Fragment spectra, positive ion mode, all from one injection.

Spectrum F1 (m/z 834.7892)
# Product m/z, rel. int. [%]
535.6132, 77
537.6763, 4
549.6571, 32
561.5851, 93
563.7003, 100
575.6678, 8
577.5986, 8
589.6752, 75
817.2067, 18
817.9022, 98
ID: Ion formula probably C53H104NO5+. This scan alone may not settle the call. Retention 71.6 min.

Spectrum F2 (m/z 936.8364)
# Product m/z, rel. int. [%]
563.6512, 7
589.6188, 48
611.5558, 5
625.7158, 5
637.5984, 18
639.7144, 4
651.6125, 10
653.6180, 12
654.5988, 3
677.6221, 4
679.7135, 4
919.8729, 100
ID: Ion formula probably C61H110NO5+. This scan alone may not settle the call. Retention 71.7 min.

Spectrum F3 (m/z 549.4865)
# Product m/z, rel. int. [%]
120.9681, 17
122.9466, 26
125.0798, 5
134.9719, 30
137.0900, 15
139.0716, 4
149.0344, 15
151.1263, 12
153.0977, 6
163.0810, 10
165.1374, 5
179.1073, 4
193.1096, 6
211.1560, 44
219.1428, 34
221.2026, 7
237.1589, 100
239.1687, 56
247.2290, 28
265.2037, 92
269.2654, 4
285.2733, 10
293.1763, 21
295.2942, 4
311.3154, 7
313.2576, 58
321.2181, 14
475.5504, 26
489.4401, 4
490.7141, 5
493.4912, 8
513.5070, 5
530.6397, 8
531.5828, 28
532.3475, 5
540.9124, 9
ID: Composition C35H65O4+; not identified further. This scan alone may not settle the call. Much of the strong signal is not assigned to this ion. Retention 71.7 min.

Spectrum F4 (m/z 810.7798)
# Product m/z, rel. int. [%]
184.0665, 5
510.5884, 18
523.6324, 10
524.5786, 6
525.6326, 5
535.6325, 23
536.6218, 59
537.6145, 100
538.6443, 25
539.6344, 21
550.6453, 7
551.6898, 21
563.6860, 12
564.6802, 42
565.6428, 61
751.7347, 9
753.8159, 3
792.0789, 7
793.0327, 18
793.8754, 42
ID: Ion formula probably C51H102NO5+. What was isolated is the M+2 isotope of that ion. Retention 71.7 min.

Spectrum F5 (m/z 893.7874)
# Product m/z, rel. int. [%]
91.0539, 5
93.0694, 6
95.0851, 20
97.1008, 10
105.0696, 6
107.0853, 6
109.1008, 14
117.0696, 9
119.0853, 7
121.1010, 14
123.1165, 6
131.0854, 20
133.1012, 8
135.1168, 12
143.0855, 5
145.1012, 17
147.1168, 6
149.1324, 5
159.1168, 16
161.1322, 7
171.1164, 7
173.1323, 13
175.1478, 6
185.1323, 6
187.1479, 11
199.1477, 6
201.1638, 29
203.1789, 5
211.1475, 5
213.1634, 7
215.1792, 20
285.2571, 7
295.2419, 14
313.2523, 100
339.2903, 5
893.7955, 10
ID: Fragments with one fitting formula: 173.1323 C13H17+, 171.1164 C13H15+, 161.1322 C12H17+, 159.1168 C12H15+, 149.1324 C11H17+, 147.1168 C11H15+, 145.1012 C11H13+, 135.1168 C10H15+, 133.1012 C10H13+, 131.0854 C10H11+, 123.1165 C9H15+, 121.1010 C9H13+, 119.0853 C9H11+, 117.0696 C9H9+, 109.1008 C8H13+, 107.0853 C8H11+, 105.0696 C8H9+, 97.1008 C7H13+, 95.0851 C7H11+, 93.0694 C7H9+. No confident formula. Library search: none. Retention 71.7 min.

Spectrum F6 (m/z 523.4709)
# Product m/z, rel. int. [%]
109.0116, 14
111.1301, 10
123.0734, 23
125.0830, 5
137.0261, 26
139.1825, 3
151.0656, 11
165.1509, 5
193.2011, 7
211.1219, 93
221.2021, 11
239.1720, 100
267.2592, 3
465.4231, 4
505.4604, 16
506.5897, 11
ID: Composition C33H63O4+; not identified further. This scan alone may not settle the call. Much of the strong signal is not assigned to this ion. Retention 71.7 min.

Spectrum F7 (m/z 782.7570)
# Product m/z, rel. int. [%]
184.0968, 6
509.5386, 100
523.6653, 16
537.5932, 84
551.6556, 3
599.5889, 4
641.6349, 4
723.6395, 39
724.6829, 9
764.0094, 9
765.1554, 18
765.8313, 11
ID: Ion formula probably C49H100NO5+. This scan alone may not settle the call. Retention 71.7 min.

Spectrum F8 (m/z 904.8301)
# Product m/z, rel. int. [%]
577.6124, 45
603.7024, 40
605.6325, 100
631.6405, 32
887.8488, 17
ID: Ion formula probably C57H110NO6+. Retention 71.8 min.

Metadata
Sample origin: Homo sapiens
Mass spectrometer: LTQ Orbitrap Velos
Study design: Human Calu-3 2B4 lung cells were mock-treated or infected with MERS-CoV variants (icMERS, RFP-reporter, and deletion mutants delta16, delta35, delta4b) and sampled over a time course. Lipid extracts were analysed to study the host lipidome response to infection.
Material: Calu-3 2B4 cells
Time: 7 hours
Method: lipidomics, positive mode
Treatment: MERS-CoV delta16 mutant infection
Dataset: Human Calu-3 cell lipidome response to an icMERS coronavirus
